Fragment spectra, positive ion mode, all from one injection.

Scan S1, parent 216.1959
(55.0547, 17%) <C4H7+>;(57.0703, 15%) <C4H9+>;(69.0701, 29%) <C5H9+>;(71.0858, 6%) <C5H11+>;(81.0699, 35%) <C6H9+>;(83.0857, 45%) <C6H11+>;(92.9000, 11%);(92.9495, 7%);(93.0700, 19%) <C7H9+>;(95.0857, 23%) <C7H11+>;(97.0647, 15%) <C6H9O+>;(97.1013, 34%) <C7H13+>;(100.0754, 5%);(107.0857, 24%) <C8H11+>;(111.0802, 6%) <C7H11O+>;(121.1009, 23%) <C9H13+ (C3H13NO2 lost)>;(123.1167, 7%) <C9H15+ (C3H11NO2 lost)>;(125.0958, 13%);(133.9268, 61%);(135.1168, 6%) <C10H15+ (C2H11NO2 lost)>;(139.1113, 7%) <C9H15O+ (C3H11NO lost)>;(151.9374, 100%);(152.9645, 13%);(157.0264, 6%);(163.1482, 82%) <C12H19+ (2 H2O + NH3 lost)>;(174.9530, 40%);(181.1582, 34%) <C12H21O+ (H2O + NH3 lost)>;(198.1849, 20%) <C12H24NO+ (H2O lost)>.
What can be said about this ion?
Ion formula C12H26NO2+; adduct and structure open. Retention 241 s.

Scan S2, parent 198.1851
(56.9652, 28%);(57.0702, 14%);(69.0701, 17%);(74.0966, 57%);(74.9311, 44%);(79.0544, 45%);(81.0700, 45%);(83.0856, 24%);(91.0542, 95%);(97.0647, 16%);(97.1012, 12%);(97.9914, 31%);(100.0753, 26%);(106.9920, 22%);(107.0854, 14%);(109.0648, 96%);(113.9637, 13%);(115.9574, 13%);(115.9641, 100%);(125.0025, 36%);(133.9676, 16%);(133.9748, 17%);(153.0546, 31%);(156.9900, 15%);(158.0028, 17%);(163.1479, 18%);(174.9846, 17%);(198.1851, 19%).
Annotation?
Tentative composition C12H24NO+. Some main peaks are unassigned, so the spectrum may be mixed. Retention 241 s.

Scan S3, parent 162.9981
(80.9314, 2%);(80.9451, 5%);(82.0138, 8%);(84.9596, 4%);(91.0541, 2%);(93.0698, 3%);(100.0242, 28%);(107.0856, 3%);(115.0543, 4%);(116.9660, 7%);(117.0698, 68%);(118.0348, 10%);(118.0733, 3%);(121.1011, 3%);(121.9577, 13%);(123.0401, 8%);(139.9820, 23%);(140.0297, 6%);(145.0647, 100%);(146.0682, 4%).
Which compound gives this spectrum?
Reads as inorganic or metal-containing ion. A better scan would help confirm this. Retention 242 s.

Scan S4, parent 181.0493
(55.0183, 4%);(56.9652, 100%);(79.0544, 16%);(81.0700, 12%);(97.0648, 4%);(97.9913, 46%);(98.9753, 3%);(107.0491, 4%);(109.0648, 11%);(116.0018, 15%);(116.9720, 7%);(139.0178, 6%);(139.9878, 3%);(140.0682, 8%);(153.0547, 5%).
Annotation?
Tentative composition C9H9O4+. This spectrum alone may not be enough to confirm it. Some main peaks are unassigned, so the spectrum may be mixed. Retention 243 s.

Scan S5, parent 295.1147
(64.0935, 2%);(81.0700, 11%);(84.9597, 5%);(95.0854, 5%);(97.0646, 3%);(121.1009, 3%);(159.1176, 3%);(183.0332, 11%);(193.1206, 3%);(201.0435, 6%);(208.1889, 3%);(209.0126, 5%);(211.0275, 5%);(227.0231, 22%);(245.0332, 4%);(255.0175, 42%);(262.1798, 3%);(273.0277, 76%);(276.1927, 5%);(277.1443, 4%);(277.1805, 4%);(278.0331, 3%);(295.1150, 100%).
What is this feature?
Small ions: 95.0854 C7H11+, 81.0700 C6H9+. Retention 243 s.

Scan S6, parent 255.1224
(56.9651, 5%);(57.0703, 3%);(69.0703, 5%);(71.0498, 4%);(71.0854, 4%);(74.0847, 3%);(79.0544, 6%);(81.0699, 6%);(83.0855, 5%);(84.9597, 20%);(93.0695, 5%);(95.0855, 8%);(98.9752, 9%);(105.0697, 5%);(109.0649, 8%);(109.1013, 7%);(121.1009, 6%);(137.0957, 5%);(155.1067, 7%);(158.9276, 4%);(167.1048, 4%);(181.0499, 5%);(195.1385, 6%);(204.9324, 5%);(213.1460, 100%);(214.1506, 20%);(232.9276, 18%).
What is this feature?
Ion formula C13H19O5+; adduct and structure open. A better scan would help confirm this. Some main peaks are unassigned, so the spectrum may be mixed. Retention 244 s.

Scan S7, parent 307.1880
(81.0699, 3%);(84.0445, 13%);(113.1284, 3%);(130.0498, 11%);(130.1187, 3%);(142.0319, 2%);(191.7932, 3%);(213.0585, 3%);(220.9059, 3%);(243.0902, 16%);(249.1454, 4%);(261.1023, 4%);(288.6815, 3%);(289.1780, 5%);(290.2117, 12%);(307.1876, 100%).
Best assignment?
Mass differences fit H2O to 289.1780. Small ions: 130.0498 C5H8NO3+, 84.0445 C4H6NO+, 81.0699 C6H9+. Retention 246 s.

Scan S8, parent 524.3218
(73.0287, 4%) <C3H5O2+>;(80.9047, 2%);(87.0441, 4%) <C4H7O2+>;(89.0595, 14%);(133.0861, 4%);(236.8670, 2%);(328.2263, 9%) <C21H30NO2+>;(360.2526, 52%) <C22H34NO3+>;(361.2568, 4%);(492.2949, 3%) <C27H42NO7+ (CH4O lost)>;(524.3216, 100%) <C28H46NO8+ precursor>.
Which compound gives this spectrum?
Tentative composition C28H46NO8+. Retention 246 s.

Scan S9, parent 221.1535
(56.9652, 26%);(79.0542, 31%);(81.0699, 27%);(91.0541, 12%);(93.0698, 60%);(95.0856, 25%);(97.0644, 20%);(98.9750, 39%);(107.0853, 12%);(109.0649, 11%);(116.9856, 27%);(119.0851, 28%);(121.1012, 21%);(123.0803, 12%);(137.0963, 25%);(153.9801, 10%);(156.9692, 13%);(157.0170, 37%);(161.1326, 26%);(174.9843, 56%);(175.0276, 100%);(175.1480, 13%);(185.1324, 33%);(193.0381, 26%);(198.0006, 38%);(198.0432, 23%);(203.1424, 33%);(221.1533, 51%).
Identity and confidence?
Ion formula C14H21O2+; adduct and structure open. Retention 246 s.

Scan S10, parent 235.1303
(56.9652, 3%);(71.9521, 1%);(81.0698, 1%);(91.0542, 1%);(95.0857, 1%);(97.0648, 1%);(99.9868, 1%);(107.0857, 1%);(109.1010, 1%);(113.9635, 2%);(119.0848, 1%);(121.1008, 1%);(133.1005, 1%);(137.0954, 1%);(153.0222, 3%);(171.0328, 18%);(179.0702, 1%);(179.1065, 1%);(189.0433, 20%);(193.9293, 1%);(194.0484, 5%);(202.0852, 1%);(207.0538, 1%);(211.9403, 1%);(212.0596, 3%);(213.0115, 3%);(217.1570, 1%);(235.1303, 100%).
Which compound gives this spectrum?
Tentative composition C12H20NaO3+. This ion alone may not settle the call. Retention 247 s.

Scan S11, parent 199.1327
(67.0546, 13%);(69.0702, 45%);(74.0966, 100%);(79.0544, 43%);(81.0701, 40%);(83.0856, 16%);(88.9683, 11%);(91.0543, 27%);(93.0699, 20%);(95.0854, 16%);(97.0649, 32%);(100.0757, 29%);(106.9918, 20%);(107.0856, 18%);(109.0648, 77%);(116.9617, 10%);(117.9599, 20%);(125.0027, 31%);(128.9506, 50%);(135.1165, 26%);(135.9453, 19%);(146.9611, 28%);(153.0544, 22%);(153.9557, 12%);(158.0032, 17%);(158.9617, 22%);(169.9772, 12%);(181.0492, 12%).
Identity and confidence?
Tentative composition C11H19O3+. Some main peaks are unassigned, so the spectrum may be mixed. Retention 248 s.

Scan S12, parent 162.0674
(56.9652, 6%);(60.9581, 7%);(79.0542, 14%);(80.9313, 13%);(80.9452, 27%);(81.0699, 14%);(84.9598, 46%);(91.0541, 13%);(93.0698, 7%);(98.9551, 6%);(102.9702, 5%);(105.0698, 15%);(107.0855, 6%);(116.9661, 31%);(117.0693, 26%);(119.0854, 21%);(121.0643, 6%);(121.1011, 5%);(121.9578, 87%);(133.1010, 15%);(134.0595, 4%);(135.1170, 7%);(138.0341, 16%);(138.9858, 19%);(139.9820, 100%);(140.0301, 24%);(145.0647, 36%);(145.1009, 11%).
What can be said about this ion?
Small ions: 117.0693 C9H9+, 105.0698 C8H9+, 93.0698 C7H9+, 91.0541 C7H7+, 81.0699 C6H9+, 79.0542 C6H7+. Retention 249 s.

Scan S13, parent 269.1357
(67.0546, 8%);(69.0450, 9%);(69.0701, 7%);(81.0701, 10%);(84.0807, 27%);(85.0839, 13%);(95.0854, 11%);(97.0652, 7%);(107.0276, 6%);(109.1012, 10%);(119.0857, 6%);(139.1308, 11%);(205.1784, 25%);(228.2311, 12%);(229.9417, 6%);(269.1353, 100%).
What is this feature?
Small ions: 119.0857 C9H11+, 109.1012 C8H13+, 97.0652 C6H9O+, 95.0854 C7H11+, 84.0807 C5H10N+, 81.0701 C6H9+, 69.0701 C5H9+, 69.0450 C3H5N2+, 67.0546 C5H7+. Retention 249 s.

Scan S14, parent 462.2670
(81.0701, 5%) <C6H9+>;(89.0598, 6%);(95.0854, 10%) <C7H11+>;(105.0698, 10%) <C8H9+>;(107.0854, 14%) <C8H11+>;(119.0855, 10%) <C9H11+>;(126.0219, 100%) <C2H8NO3S+>;(131.0854, 11%) <C10H11+>;(133.1009, 5%) <C10H13+>;(145.1007, 5%) <C11H13+>;(147.1165, 11%) <C11H15+>;(157.1011, 12%) <C12H13+>;(159.1165, 23%) <C12H15+>;(173.1330, 9%) <C13H17+>;(183.1165, 10%) <C14H15+>;(185.1327, 16%) <C14H17+>;(199.1479, 19%) <C15H19+>;(208.0635, 27%) <C7H14NO4S+>;(209.1326, 45%) <C16H17+>;(211.1478, 13%) <C16H19+>;(213.1642, 18%) <C16H21+>;(225.1652, 5%);(227.1434, 30%) <C16H19O+>;(227.1787, 17%) <C17H23+>;(241.1950, 12%) <C18H25+>;(319.2415, 46%) <C24H31+>;(337.2520, 83%) <C24H33O+>;(462.2671, 69%) <C26H40NO4S+ precursor>.
Identity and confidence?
Tentative composition C26H40NO4S+. Retention 249 s.

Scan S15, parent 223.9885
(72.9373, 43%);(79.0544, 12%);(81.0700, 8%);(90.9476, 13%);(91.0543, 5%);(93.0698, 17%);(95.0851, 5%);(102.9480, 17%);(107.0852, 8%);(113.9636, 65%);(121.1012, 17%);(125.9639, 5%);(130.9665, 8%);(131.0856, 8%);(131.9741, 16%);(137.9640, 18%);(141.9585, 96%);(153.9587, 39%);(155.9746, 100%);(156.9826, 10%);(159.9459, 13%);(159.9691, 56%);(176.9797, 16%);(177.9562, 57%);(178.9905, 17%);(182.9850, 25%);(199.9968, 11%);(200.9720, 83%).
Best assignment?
Reads as inorganic or metal-containing ion. Retention 250 s.

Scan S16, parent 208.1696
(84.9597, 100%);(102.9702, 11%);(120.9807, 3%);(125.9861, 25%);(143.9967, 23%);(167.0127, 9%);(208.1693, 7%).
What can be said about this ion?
Tentative composition C13H22NO+. A better scan would help confirm this. Some main peaks are unassigned, so the spectrum may be mixed. Retention 251 s.

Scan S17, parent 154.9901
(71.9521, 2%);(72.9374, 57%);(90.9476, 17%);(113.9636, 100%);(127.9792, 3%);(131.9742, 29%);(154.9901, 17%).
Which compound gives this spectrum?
Reads as inorganic or metal-containing ion. Retention 251 s.

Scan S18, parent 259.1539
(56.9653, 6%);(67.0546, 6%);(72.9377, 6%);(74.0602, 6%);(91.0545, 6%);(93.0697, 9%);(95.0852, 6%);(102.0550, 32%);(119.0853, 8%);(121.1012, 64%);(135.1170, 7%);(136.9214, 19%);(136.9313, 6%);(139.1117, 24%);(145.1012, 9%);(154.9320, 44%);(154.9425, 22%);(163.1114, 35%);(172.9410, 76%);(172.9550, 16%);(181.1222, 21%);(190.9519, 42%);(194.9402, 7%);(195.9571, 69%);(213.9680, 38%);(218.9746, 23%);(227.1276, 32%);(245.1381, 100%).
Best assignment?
Tentative composition C13H23O5+. A better scan would help confirm this. Some main peaks are unassigned, so the spectrum may be mixed. Retention 252 s.

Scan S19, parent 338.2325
(126.0526, 6%);(239.0747, 2%);(257.0834, 5%);(279.2399, 3%);(288.1949, 14%) <C18H26NO2+ (CH6O2 lost)>;(297.1369, 3%);(320.2218, 100%) <C19H30NO3+ (H2O lost)>;(320.2596, 3%);(321.2254, 9%);(338.2326, 14%) <C19H32NO4+ precursor>.
What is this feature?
Ion C19H32NO4+, likely [M+H]+ of C19H31NO4; structure open. Likely class: Fatty Acyls. A better scan would help confirm this. Retention 253 s.

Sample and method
Species: Mus musculus
Acquired on: Q Exactive
Preparation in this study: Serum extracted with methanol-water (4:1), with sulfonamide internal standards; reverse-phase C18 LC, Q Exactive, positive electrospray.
Treatment: sleep deprivation
Extract: methanol-water (4:1)
Strain: C57BL/6N
Method: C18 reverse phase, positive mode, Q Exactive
Material: serum
Data set: ONR Primary - plasma
Accession: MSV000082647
